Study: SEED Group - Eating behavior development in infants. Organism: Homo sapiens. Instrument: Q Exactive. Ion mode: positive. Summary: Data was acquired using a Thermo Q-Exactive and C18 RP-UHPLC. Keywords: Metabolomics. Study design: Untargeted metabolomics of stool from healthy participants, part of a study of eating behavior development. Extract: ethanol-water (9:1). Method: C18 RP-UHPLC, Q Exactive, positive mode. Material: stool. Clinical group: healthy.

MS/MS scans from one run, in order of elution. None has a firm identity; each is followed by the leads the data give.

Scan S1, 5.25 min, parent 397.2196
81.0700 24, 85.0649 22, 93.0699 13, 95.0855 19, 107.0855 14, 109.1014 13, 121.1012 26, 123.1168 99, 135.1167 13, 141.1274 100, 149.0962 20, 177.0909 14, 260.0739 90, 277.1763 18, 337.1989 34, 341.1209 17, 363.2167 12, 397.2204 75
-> C19H34NaO7+; most likely C19H34O7 as [M+Na]+. No structure assigned. A better scan would help confirm this.
Peaks: 81.0700 C6H9+ | 85.0649 C5H9O+ | 93.0699 C7H9+ | 95.0855 C7H11+ | 107.0855 C8H11+ | 109.1014 C8H13+ | 121.1012 C9H13+ | 123.1168 C9H15+ | 135.1167 C10H15+ | 141.1274 C9H17O+ | 149.0962 C10H13O+ | 177.0909 C11H13O2+ | 277.1763 C15H26NaO3+ | 337.1989 C17H30NaO5+ | 397.2204 precursor

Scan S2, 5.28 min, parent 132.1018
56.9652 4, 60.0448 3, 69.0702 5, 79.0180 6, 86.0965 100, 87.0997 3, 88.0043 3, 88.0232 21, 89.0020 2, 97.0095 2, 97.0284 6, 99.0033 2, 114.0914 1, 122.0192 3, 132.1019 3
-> [M+H]+ of C6H13NO2; a weak lead is Leucine, CC(C)CC(N)C(=O)O or something close to it. Likely class: Carboxylic acids and derivatives.
Peaks: 69.0702 C5H9+ | 86.0965 C5H12N+ | 132.1019 precursor
Chance of each structure for C6H13NO2 [M+H]+: Leucine, CC(C)CC(N)C(=O)O, p=0.50 | Isoleucine, CCC(C)C(N)C(=O)O, p=0.08 | Norleucine, CCCCC(N)C(=O)O, p=0.03 | other, p=0.39

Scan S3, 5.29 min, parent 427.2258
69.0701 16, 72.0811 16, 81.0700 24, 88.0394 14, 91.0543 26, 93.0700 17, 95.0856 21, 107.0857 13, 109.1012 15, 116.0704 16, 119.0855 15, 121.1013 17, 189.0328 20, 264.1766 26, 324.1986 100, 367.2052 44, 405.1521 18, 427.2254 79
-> Neutral losses: C2H4O2 to 367.2052. By mass alone: 121.1013 C9H13+, 119.0855 C9H11+, 116.0704 C5H10NO2+, 109.1012 C8H13+, 107.0857 C8H11+, 95.0856 C7H11+, 93.0700 C7H9+, 91.0543 C7H7+, 88.0394 C3H6NO2+, 81.0700 C6H9+, 72.0811 C4H10N+, 69.0701 C5H9+. Formula candidates: C21H35N2O5S+ (score 0.33, explains 95%). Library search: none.

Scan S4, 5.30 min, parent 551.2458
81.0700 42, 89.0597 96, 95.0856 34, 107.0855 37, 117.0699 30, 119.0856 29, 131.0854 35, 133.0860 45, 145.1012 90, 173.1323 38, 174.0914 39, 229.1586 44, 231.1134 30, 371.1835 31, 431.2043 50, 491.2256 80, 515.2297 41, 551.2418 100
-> Neutral losses: C2H4O2 to 491.2256, C6H12O6 to 371.1835. By mass alone: 173.1323 C13H17+, 145.1012 C11H13+, 131.0854 C10H11+, 119.0856 C9H11+, 117.0699 C9H9+, 107.0855 C8H11+, 95.0856 C7H11+, 89.0597 C4H9O2+, 81.0700 C6H9+. Formula candidates: C23H39N2O13+ (score 0.28, explains 95%). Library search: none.

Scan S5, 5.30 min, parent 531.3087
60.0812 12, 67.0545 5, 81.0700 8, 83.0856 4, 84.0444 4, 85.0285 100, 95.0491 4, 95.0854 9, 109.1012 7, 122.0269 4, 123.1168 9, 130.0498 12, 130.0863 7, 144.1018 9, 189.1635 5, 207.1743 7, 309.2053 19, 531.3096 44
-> By mass alone: 130.0863 C6H12NO2+, 130.0498 C5H8NO3+, 123.1168 C9H15+, 109.1012 C8H13+, 95.0854 C7H11+, 85.0285 C4H5O2+, 81.0700 C6H9+, 60.0812 C3H10N+. Formula candidates: C26H47N2O7S+ (score 0.28, explains 100%). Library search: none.

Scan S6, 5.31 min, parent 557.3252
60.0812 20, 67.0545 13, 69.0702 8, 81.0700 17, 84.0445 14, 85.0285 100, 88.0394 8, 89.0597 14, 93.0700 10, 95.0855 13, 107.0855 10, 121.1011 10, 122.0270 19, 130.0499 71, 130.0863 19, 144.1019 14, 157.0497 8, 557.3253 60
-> By mass alone: 130.0863 C6H12NO2+, 130.0499 C5H8NO3+, 121.1011 C9H13+, 107.0855 C8H11+, 95.0855 C7H11+, 93.0700 C7H9+, 89.0597 C4H9O2+, 88.0394 C3H6NO2+, 85.0285 C4H5O2+, 84.0445 C4H6NO+, 81.0700 C6H9+, 69.0702 C5H9+, 67.0545 C5H7+, 60.0812 C3H10N+. Formula candidates: C28H49N2O7S+ (score 0.13, explains 100%). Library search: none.

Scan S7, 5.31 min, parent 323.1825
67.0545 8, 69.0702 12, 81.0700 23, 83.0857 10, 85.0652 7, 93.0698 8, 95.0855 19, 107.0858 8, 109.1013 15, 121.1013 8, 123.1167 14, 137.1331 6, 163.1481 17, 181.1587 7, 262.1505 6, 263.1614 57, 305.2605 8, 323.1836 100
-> C16H28NaO5+; most likely C16H28O5 as [M+Na]+. No structure assigned.
Peaks: 67.0545 C5H7+ | 69.0702 C5H9+ | 81.0700 C6H9+ | 83.0857 C6H11+ | 85.0652 C5H9O+ | 93.0698 C7H9+ | 95.0855 C7H11+ | 107.0858 C8H11+ | 109.1013 C8H13+ | 121.1013 C9H13+ | 123.1167 C9H15+ | 137.1331 C10H17+ | 163.1481 C12H19+ | 181.1587 C12H21O+ | 263.1614 C14H24NaO3+ | 323.1836 precursor

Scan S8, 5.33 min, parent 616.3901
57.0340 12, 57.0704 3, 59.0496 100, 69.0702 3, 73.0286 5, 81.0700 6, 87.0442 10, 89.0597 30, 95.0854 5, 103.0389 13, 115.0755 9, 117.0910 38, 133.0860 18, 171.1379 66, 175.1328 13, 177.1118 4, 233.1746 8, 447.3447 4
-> [M+NH4]+ of C28H54O13, probably CCCCCCCC(=O)OCCOCCOCCOCCOCCOCCOCCOCCOCCOCC(=O)O.
Peaks: 57.0340 C3H5O+ | 59.0496 C3H7O+ | 73.0286 C3H5O2+ | 81.0700 C6H9+ | 87.0442 C4H7O2+ | 89.0597 C4H9O2+ | 95.0854 C7H11+ | 103.0389 C4H7O3+ from *CCOCC(=O)O | 115.0755 C6H11O2+ | 117.0910 C6H13O2+ | 171.1379 C10H19O2+ from *CCOC(=O)CCCCCCC | 175.1328 C9H19O3+ | 177.1118 C8H17O4+ | 233.1746 C12H25O4+ from *OCCOCCOC(=O)CCCCCCC
Chance of each structure for C28H54O13 [M+NH4]+: CCCCCCCC(=O)OCCOCCOCCOCCOCCOCCOCCOCCOCCOCC(=O)O, p=0.71 | CCCCC(CC)C(=O)OCCOCCOCCOCCOCCOCCOCCOCCOCCOCC(=O)O, p=0.04 | other, p=0.25

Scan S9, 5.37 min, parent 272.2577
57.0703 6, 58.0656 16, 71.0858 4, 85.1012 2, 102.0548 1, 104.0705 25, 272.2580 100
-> Likely 2-(Dodecyldimethylammonio)acetate, CCCCCCCCCCCC[N+](C)(C)CC(=O)[O-] or a close isomer (C16H33NO2, [M+H]+). Likely class: Carboxylic acids and derivatives.
Peaks: 57.0703 C4H9+ | 58.0656 C3H8N+ | 71.0858 C5H11+ | 85.1012 C6H13+ | 104.0705 C4H10NO2+ | 272.2580 precursor
Chance of each structure for C16H33NO2 [M+H]+: 2-(Dodecyldimethylammonio)acetate, CCCCCCCCCCCC[N+](C)(C)CC(=O)[O-], p=0.82 | other, p=0.18

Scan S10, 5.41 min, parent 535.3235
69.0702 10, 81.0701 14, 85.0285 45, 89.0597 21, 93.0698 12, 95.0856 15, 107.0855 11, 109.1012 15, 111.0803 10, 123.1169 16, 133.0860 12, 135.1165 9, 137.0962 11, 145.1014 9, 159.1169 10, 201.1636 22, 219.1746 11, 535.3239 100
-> By mass alone: 159.1169 C12H15+, 145.1014 C11H13+, 137.0962 C9H13O+, 135.1165 C10H15+, 123.1169 C9H15+, 109.1012 C8H13+, 107.0855 C8H11+, 95.0856 C7H11+, 93.0698 C7H9+, 89.0597 C4H9O2+, 85.0285 C4H5O2+, 81.0701 C6H9+, 69.0702 C5H9+. Formula candidates: C25H47N2O10+ (score 0.25, explains 96%). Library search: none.

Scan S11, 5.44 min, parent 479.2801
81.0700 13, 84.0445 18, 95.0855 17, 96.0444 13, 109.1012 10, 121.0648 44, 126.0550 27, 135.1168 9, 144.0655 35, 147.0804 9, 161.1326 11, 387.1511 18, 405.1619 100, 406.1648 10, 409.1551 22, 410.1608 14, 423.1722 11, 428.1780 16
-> By mass alone: 161.1326 C12H17+, 144.0655 C6H10NO3+, 135.1168 C10H15+, 126.0550 C6H8NO2+, 121.0648 C8H9O+, 109.1012 C8H13+, 95.0855 C7H11+, 84.0445 C4H6NO+, 81.0700 C6H9+. No formula scored well. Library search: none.

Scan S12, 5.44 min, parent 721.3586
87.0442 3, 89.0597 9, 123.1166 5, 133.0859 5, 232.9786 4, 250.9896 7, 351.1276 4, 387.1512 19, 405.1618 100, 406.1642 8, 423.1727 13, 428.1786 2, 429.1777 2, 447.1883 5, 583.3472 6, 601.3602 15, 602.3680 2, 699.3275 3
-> By mass alone: 123.1166 C9H15+, 89.0597 C4H9O2+. No formula scored well. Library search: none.

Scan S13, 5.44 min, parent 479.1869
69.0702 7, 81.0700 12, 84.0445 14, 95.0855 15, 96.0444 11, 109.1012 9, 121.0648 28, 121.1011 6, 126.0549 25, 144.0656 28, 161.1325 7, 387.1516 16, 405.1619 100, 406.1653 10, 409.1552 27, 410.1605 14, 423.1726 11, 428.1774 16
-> By mass alone: 161.1325 C12H17+, 144.0656 C6H10NO3+, 121.1011 C9H13+, 109.1012 C8H13+, 95.0855 C7H11+, 84.0445 C4H6NO+, 81.0700 C6H9+, 69.0702 C5H9+. No formula scored well. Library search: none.

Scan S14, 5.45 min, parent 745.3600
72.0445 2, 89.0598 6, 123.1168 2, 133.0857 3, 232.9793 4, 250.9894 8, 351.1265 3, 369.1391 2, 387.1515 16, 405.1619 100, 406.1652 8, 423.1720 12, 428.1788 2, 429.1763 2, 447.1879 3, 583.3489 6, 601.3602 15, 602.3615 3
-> Ion formula probably C36H57O16+. A better scan would help confirm this.
Peaks: 89.0598 C4H9O2+ | 250.9894 C3H7O13+ | 387.1515 C14H27O12+ | 423.1720 C14H31O14+ | 583.3489 C31H51O10+ | 601.3602 C31H53O11+

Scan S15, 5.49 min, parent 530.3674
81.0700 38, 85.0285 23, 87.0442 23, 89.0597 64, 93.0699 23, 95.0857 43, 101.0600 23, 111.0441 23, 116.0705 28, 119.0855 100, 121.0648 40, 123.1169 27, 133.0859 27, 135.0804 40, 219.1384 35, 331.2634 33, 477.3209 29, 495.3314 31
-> Ion formula probably C28H52NO8+. Another ion of the same compound would help confirm this.
Peaks: 81.0700 C6H9+ | 85.0285 C4H5O2+ | 87.0442 C4H7O2+ | 93.0699 C7H9+ | 95.0857 C7H11+ | 101.0600 C5H9O2+ | 111.0441 C6H7O2+ | 119.0855 C9H11+ | 121.0648 C8H9O+ | 123.1169 C9H15+ | 135.0804 C9H11O+ | 219.1384 C14H19O2+ | 477.3209 C28H45O6+ | 495.3314 C28H47O7+

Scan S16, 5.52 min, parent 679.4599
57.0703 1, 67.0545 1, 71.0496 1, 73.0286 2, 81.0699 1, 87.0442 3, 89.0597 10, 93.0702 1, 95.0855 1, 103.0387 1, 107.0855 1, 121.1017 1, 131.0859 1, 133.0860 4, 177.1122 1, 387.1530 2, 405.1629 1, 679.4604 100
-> [M+Na]+ of C33H68O12; best candidate, uncertain: PPG (11), CC(O)COC(C)COC(C)COC(C)COC(C)COC(C)COC(C)COC(C)COC(C)COC(C)COC(C)CO. Another ion of the same compound would help confirm this.
Peaks: 57.0703 C4H9+ | 67.0545 C5H7+ | 71.0496 C4H7O+ | 73.0286 C3H5O2+ | 81.0699 C6H9+ | 87.0442 C4H7O2+ | 89.0597 C4H9O2+ | 93.0702 C7H9+ | 95.0855 C7H11+ | 103.0387 C4H7O3+ | 107.0855 C8H11+ | 121.1017 C9H13+ | 131.0859 C10H11+ | 177.1122 C8H17O4+ | 679.4604 precursor

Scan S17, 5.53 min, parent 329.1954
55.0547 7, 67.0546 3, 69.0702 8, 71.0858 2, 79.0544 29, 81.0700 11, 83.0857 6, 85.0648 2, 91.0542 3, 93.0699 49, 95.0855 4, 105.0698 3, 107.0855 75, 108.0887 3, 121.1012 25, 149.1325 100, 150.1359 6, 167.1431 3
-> C17H29O6+; most likely C17H28O6 as [M+H]+. No structure assigned.
Peaks: 55.0547 C4H7+ | 69.0702 C5H9+ | 79.0544 C6H7+ | 81.0700 C6H9+ | 83.0857 C6H11+ | 93.0699 C7H9+ | 95.0855 C7H11+ | 107.0855 C8H11+ | 121.1012 C9H13+ | 149.1325 C11H17+

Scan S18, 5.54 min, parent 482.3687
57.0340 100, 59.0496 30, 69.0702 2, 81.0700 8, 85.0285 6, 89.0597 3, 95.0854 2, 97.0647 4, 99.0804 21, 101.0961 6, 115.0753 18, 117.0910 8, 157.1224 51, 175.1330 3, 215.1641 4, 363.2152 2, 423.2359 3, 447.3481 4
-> C24H52NO8+; most likely C24H48O8 as [M+NH4]+. No structure assigned.
Peaks: 57.0340 C3H5O+ | 59.0496 C3H7O+ | 81.0700 C6H9+ | 85.0285 C4H5O2+ | 97.0647 C6H9O+ | 99.0804 C6H11O+ | 101.0961 C6H13O+ | 115.0753 C6H11O2+ | 117.0910 C6H13O2+ | 157.1224 C9H17O2+ | 215.1641 C12H23O3+
Chance of each structure for C24H48O8 [M+NH4]+: C=CCOCC(C)OCC(C)OCC(C)OCC(C)OCC(C)OCC(C)OCC(C)O (in silico), p=0.10 | 1,5,9,13,17,21,25,29-octaoxacyclodotriacontane, C1COCCCOCCCOCCCOCCCOCCCOCCCOCCCOC1, p=0.08 | other, p=0.82

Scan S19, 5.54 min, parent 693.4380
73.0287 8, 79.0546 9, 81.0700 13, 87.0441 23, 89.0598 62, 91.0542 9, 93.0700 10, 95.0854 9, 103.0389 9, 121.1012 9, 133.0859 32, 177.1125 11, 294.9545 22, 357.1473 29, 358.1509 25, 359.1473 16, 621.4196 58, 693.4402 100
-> C33H66NaO13+; most likely C33H66O13 as [M+Na]+. No structure assigned. Another ion of the same compound would help confirm this.
Peaks: 73.0287 C3H5O2+ | 79.0546 C6H7+ | 81.0700 C6H9+ | 87.0441 C4H7O2+ | 89.0598 C4H9O2+ | 91.0542 C7H7+ | 93.0700 C7H9+ | 95.0854 C7H11+ | 103.0389 C4H7O3+ | 121.1012 C9H13+ | 177.1125 C8H17O4+ | 693.4402 precursor

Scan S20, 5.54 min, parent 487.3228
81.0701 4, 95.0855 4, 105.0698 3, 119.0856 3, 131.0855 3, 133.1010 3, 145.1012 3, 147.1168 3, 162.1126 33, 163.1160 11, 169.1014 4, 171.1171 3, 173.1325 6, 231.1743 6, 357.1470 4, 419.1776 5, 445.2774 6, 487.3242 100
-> Ion formula probably C24H48NaO8+. Another ion of the same compound would help confirm this.

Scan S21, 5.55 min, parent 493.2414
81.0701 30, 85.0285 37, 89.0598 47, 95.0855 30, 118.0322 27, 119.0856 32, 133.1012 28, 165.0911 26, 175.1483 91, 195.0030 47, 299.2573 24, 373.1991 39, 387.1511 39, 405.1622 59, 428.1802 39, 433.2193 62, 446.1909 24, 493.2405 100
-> C24H38NaO9+; most likely C24H38O9 as [M+Na]+. No structure assigned. A better scan would help confirm this.
Peaks: 81.0701 C6H9+ | 85.0285 C4H5O2+ | 89.0598 C4H9O2+ | 95.0855 C7H11+ | 119.0856 C9H11+ | 165.0911 C10H13O2+ | 175.1483 C13H19+ | 299.2573 C18H35O3+ | 433.2193 C22H34NaO7+ | 493.2405 precursor

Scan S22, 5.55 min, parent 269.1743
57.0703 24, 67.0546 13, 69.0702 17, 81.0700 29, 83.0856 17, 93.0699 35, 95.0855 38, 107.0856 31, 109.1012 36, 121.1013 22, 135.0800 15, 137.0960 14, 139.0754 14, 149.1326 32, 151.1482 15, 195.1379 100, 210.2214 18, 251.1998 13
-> C15H25O4+; most likely C15H24O4 as [M+H]+. No structure assigned.
Peaks: 57.0703 C4H9+ | 67.0546 C5H7+ | 69.0702 C5H9+ | 81.0700 C6H9+ | 83.0856 C6H11+ | 93.0699 C7H9+ | 95.0855 C7H11+ | 107.0856 C8H11+ | 109.1012 C8H13+ | 121.1013 C9H13+ | 135.0800 C9H11O+ | 137.0960 C9H13O+ | 139.0754 C8H11O2+ | 149.1326 C11H17+ | 151.1482 C11H19+ | 195.1379 C12H19O2+

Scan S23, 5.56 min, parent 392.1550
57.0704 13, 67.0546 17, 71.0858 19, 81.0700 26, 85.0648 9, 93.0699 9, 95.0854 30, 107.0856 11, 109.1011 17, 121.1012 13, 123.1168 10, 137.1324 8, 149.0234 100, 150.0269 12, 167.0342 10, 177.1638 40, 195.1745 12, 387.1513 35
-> By mass alone: 137.1324 C10H17+, 123.1168 C9H15+, 121.1012 C9H13+, 109.1011 C8H13+, 107.0856 C8H11+, 95.0854 C7H11+, 93.0699 C7H9+, 85.0648 C5H9O+, 81.0700 C6H9+, 71.0858 C5H11+, 67.0546 C5H7+, 57.0704 C4H9+. No formula scored well. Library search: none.

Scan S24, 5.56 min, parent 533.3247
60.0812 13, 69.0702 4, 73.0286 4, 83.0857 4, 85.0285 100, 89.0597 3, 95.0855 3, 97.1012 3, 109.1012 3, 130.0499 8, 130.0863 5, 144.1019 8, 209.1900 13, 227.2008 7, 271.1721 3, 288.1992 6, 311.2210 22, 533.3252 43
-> C26H49N2O7S+; most likely C26H48N2O7S as [M+H]+. No structure assigned.
Peaks: 60.0812 C3H10N+ | 69.0702 C5H9+ | 83.0857 C6H11+ | 85.0285 C4H5O2+ | 130.0499 C5H8NO3+ | 130.0863 C6H12NO2+ | 144.1019 C7H14NO2+ | 209.1900 C14H25O+ | 227.2008 C14H27O2+ | 288.1992 C15H30NO2S+ | 311.2210 C18H31O4+ | 533.3252 precursor

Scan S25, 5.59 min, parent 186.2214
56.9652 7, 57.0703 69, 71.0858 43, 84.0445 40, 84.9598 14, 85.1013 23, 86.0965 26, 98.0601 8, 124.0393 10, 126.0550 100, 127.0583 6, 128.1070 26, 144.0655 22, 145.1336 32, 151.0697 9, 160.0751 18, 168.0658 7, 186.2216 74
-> The ion is C12H28N+.
